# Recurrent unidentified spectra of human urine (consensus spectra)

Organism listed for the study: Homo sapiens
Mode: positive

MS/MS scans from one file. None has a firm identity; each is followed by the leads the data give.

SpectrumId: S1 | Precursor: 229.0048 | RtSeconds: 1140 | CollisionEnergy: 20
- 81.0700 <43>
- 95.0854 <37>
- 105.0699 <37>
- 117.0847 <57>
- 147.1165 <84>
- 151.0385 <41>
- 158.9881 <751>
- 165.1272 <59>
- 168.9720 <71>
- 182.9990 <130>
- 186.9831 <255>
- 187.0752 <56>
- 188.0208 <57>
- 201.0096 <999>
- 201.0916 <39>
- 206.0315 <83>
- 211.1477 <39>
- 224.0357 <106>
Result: Precursor loses CO to 201.0096, CH2O2 to 182.9990. No formula scored well. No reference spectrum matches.

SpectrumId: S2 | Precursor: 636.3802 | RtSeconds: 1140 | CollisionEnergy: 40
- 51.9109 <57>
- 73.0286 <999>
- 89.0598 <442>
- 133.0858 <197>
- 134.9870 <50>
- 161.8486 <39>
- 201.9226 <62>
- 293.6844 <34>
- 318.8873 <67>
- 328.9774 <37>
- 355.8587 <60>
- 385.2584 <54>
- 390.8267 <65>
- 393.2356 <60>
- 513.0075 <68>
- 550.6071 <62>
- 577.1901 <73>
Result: Tentatively O=C(O)CCOCCOCCOCCOCCOCCOCCOCCOCCOCCOCCOCCOCCO (C27H54O15, [M+NH4]+). A better scan would help confirm this. (p = 0.66).
Possible structures for C27H54O15 [M+NH4]+ (probability): 66% O=C(O)CCOCCOCCOCCOCCOCCOCCOCCOCCOCCOCCOCCOCCO; 34% none of these
Peak assignments: 73.0286: C3H5O2+; 89.0598: C4H9O2+; 133.0858: C6H13O3+

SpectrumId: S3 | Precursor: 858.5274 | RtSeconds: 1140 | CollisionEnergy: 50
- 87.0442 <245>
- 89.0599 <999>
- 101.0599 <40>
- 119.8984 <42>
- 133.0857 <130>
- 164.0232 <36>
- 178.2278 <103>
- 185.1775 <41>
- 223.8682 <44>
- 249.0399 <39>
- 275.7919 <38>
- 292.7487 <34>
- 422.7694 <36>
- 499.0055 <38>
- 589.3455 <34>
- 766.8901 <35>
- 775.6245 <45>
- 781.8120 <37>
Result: Low-mass fragments fit 133.0857 C6H13O3+, 89.0599 C4H9O2+, 87.0442 C4H7O2+. Possible markers: 89.0599 (polyethylene glycol unit). No formula scored well. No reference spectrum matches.

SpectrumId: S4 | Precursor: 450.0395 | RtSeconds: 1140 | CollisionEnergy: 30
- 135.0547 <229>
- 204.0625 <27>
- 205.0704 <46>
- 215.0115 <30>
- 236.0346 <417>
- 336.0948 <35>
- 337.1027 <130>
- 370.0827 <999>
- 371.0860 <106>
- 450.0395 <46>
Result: Tentatively Cc1c(OCC(F)(F)F)ccnc1CSc1nc2ccc(OS(=O)(=O)O)cc2[nH]1 or a related isomer (C16H14F3N3O5S2, [M+H]+). Class: Benzimidazoles. (p = 0.52).
Possible structures for C16H14F3N3O5S2 [M+H]+ (probability): 39% Cc1c(OCC(F)(F)F)ccnc1CSc1nc2ccc(OS(=O)(=O)O)cc2[nH]1; 29% Cc1c(OCC(F)(F)F)ccnc1CSc1nc2c(OS(=O)(=O)O)cccc2[nH]1; 32% none of these
Peak assignments: 135.0547: C7H7N2O+; 370.0827: C16H15F3N3O2S+ (loss of SO3); 450.0395: C16H15F3N3O5S2+ precursor

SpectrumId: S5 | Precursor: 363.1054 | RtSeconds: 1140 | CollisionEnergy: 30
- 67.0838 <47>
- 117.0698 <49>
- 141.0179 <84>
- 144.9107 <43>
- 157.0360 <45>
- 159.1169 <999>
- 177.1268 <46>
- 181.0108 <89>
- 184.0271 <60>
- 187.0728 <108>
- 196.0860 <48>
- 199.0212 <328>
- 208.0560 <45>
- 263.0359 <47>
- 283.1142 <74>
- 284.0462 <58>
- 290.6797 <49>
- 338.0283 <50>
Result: Ion formula probably C16H20NaO8+. (p = 0.55).
Peak assignments: 117.0698: C9H9+; 141.0179: C6H5O4+; 159.1169: C12H15+; 177.1268: C12H17O+ (loss of C4H3NaO7); 181.0108: C6H6NaO5+ (loss of C10H14O3); 187.0728: C10H12NaO2+ (loss of C6H8O6); 199.0212: C6H8NaO6+ (loss of C10H12O2)

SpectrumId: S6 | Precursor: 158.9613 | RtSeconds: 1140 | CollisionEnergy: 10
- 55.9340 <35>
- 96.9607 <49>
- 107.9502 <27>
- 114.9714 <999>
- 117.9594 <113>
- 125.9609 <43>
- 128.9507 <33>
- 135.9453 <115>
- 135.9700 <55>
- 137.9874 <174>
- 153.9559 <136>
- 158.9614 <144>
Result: Reads as inorganic or metal-containing ion. (p = 0.80)

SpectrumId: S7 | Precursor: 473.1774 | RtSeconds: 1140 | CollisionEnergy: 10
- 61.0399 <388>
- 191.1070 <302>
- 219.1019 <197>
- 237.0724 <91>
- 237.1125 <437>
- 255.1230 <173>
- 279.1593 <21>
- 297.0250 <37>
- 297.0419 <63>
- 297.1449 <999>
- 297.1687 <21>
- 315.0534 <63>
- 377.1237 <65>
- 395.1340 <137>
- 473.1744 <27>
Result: Precursor loses C6H8O6 to 297.1449. Candidate ion formulas, none certain: C20H29N2O11+, score 0.83. If C20H29N2O11+: fragments: 395.1340 C19H23O9+, 377.1237 C19H21O8+, 297.1449 C14H21N2O5+, 255.1230 C13H19O5+, 237.1125 C13H17O4+, 237.0724 C7H13N2O7+, 219.1019 C13H15O3+, 191.1070 C12H15O2+. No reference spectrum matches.

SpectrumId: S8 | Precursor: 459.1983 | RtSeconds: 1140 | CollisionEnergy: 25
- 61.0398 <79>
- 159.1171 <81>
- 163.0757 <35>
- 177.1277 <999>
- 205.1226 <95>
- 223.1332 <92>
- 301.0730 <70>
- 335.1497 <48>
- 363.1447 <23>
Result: Low-mass fragments fit 159.1171 C12H15+. Candidate ion formulas, none certain: C20H31N2O10+, score 0.32. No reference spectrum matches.

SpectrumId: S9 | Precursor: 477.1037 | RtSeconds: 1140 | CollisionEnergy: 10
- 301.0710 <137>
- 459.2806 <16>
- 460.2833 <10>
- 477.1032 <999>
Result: Ion formula probably C22H21O12+. Class: Flavonoids. (p = 0.89).
Possible structures for C22H20O12 [M+H]+ (probability): 18% 6-O-Methylscutellarin, COc1c(OC2OC(C(=O)O)C(O)C(O)C2O)cc2oc(-c3ccc(O)cc3)cc(=O)c2c1O; 10% Diosmetin 7-glucuronide, COc1ccc(-c2cc(=O)c3c(O)cc(OC4OC(C(=O)O)C(O)C(O)C4O)cc3o2)cc1O; 10% Cc1c(OC2OC(C(=O)O)C(O)C(O)C2O)c(O)c(O)c2c(=O)cc(-c3ccc(O)cc3)oc12; 7% Chrysoeriol glucuronide, COc1cc(-c2cc(=O)c3c(O)cc(OC4OC(C(=O)O)C(O)C(O)C4O)cc3o2)ccc1O; 7% Cc1c(-c2ccc(O)cc2)oc2cc(OC3OC(C(=O)O)C(O)C(O)C3O)c(O)c(O)c2c1=O; 48% none of these
Peak assignments: 301.0710: C16H13O6+ (loss of C6H8O6); 477.1032: C22H21O12+ precursor

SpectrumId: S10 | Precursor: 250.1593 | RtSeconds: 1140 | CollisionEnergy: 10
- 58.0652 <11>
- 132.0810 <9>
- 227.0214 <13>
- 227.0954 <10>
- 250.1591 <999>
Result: Ion formula probably C18H20N+.

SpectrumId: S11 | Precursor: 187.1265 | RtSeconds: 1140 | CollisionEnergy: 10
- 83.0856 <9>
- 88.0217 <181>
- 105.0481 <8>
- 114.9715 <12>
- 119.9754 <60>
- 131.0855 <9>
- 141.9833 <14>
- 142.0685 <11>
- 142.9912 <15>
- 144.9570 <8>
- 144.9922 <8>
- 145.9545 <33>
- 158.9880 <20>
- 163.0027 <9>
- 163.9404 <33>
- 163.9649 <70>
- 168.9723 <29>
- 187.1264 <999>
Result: Low-mass fragments fit 83.0856 C6H11+. No formula scored well. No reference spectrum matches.

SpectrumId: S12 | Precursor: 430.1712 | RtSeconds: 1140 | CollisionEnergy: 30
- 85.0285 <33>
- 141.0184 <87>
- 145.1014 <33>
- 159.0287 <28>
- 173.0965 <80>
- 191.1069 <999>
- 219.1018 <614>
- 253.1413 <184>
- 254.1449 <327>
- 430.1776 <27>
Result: Tentatively CC(Cc1ccc(C(C)C(=O)OC2OC(C(=O)O)C(O)C(O)C2O)cc1)C(=O)O or a related isomer (C19H24O10, [M+NH4]+). (p = 0.50).
Possible structures for C19H24O10 [M+NH4]+ (probability): 35% CC(Cc1ccc(C(C)C(=O)OC2OC(C(=O)O)C(O)C(O)C2O)cc1)C(=O)O; 4% CC(Cc1ccc(C(C)C(=O)O)cc1)C(=O)OC1OC(C(=O)O)C(O)C(O)C1O (in silico); 61% none of these
Peak assignments: 141.0184: C6H5O4+; 173.0965: C12H13O+; 191.1069: C12H15O2+; 219.1018: C13H15O3+

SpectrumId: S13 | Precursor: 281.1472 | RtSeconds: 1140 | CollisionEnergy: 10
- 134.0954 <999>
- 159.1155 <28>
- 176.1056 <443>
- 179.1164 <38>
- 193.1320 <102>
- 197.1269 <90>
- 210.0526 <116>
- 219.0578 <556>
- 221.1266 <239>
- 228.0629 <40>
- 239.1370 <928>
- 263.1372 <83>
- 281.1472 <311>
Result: Precursor loses C2H2O to 239.1370, C2H4O2 to 221.1266. No formula scored well. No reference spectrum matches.

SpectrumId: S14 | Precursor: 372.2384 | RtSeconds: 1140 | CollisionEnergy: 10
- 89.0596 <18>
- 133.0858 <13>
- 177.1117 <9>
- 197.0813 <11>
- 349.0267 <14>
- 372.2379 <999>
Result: Ion formula probably C19H34NO6+. (p = 0.83).
Peak assignments: 89.0596: C4H9O2+; 133.0858: C6H13O3+; 177.1117: C8H17O4+ (loss of C11H17NO2); 197.0813: C10H13O4+ (loss of C9H21NO2); 372.2379: C19H34NO6+ precursor

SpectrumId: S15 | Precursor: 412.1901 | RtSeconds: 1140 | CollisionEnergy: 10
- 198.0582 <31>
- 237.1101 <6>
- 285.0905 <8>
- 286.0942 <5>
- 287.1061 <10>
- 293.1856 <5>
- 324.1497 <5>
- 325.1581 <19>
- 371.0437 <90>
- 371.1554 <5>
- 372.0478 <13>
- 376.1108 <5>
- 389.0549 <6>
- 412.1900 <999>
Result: The ion is C19H30N3O5S+. A better scan would help confirm this.

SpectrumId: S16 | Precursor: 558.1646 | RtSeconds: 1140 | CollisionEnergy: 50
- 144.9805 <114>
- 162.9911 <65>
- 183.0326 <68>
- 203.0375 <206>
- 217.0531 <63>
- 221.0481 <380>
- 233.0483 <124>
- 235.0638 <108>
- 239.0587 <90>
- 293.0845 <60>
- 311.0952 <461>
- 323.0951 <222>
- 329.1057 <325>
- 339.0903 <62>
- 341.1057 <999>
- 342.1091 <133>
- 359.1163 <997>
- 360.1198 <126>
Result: Ion formula probably C24H32NO12S+. (p = 0.57).
Peak assignments: 144.9805: CH5O6S+; 183.0326: C5H11O5S+; 203.0375: C8H11O4S+; 217.0531: C9H13O4S+; 221.0481: C8H13O5S+; 233.0483: C9H13O5S+; 235.0638: C9H15O5S+; 239.0587: C8H15O6S+; 293.0845: C15H17O4S+; 311.0952: C15H19O5S+; 323.0951: C16H19O5S+; 329.1057: C15H21O6S+; 339.0903: C16H19O6S+; 341.1057: C16H21O6S+; 359.1163: C16H23O7S+ (loss of C8H9NO5)

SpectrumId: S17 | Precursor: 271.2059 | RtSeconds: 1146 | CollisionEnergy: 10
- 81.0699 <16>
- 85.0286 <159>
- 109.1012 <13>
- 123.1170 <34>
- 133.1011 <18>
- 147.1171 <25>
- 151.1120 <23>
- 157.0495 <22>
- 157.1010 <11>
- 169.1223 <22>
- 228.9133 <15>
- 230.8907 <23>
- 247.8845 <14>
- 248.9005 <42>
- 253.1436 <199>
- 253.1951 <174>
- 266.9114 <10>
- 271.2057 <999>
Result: Ion formula probably C19H27O+. This spectrum alone may not be enough to confirm it.

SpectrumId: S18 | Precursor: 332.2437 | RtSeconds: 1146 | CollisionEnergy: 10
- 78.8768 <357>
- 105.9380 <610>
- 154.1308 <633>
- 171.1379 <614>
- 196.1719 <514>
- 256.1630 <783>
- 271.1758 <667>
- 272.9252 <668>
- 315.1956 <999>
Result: The ion is C17H34NO5+. A better scan would help confirm this. Some main peaks are unassigned, so the spectrum may be mixed.

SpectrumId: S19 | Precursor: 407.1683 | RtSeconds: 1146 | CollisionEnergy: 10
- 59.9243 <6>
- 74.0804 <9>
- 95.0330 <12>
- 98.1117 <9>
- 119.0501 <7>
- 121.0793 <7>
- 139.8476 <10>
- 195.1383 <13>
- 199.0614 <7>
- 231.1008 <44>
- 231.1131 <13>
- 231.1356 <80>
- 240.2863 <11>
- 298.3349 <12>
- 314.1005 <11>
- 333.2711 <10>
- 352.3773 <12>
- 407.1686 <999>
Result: Ion formula probably C19H28NaO8+.

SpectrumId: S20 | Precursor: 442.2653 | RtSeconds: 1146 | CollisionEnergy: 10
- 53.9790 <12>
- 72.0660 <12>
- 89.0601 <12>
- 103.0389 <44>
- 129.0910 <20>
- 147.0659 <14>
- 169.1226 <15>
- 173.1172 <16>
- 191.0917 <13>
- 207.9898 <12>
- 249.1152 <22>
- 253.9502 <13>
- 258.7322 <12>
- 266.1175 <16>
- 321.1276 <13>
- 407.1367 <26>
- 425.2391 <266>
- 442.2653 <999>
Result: Precursor loses NH3 to 425.2391. Candidate ion formulas, none certain: C19H40NO10+, score 0.87. The first would be C19H36O10 as [M+NH4]+. If C19H40NO10+: peaks explained: 425.2391 C19H37O10+, 191.0917 C8H15O5+, 173.1172 C9H17O3+, 169.1226 C10H17O2+, 147.0659 C6H11O4+, 129.0910 C7H13O2+, 103.0389 C4H7O3+, 89.0601 C4H9O2+. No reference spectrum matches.

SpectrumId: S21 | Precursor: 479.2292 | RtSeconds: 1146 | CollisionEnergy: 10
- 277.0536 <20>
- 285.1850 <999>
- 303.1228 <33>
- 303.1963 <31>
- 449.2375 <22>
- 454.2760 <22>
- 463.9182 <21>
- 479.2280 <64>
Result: C25H35O9+; most likely C25H34O9 as [M+H]+. No structure assigned. A better scan would help confirm this. (p = 0.73).
Peak assignments: 285.1850: C19H25O2+ (loss of C6H10O7); 479.2280: C25H35O9+ precursor

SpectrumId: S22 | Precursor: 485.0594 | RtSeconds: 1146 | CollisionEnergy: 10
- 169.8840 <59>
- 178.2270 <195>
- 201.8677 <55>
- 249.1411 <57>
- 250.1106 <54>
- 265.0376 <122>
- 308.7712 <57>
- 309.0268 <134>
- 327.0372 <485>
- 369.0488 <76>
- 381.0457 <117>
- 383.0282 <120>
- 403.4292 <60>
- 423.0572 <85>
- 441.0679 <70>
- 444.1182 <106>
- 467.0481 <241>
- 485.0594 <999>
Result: Precursor loses H2O to 467.0481, C6H8O6 to 309.0268. No formula scored well. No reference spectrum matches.

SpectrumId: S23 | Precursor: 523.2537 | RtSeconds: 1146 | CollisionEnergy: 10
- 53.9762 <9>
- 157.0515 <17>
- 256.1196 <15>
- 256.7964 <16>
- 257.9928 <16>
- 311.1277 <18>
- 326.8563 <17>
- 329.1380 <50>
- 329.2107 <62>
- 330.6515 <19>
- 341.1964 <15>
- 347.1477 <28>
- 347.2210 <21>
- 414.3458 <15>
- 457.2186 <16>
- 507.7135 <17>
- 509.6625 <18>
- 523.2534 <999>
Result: Precursor loses C6H8O6 to 347.2210. Low-mass fragments fit 157.0515 C8H5N4+. No formula scored well. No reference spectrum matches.

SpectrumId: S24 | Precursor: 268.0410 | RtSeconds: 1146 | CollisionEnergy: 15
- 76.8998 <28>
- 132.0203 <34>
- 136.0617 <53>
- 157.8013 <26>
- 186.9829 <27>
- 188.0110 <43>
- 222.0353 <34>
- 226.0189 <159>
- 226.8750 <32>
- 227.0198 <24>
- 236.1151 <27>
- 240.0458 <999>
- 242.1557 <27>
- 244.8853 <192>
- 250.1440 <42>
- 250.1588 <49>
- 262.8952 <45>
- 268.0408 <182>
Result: Precursor loses CO to 240.0458. No formula scored well. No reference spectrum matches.

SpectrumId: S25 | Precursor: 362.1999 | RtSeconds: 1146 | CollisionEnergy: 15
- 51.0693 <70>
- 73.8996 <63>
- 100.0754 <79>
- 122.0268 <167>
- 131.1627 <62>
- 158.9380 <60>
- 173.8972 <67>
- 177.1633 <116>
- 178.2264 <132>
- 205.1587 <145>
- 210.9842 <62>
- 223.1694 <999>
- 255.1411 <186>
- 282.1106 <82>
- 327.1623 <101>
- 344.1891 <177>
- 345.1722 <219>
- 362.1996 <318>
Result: Ion formula probably C17H32NO5S+. (p = 0.68).
Possible structures for C17H31NO5S [M+H]+ (probability): 10% O=C(O)CCCCCCCCCCCCC(=O)NC(CS)C(=O)O (in silico); 90% none of these
Peak assignments: 100.0754: C5H10NO+; 122.0268: C3H8NO2S+; 177.1633: C13H21+ (loss of C4H11NO5S); 205.1587: C14H21O+ (loss of C3H11NO4S); 223.1694: C14H23O2+ (loss of C3H9NO3S); 255.1411: C14H23O2S+ (loss of C3H9NO3); 327.1623: C17H27O4S+ (loss of H2O + NH3); 344.1891: C17H30NO4S+ (loss of H2O); 362.1996: C17H32NO5S+ precursor
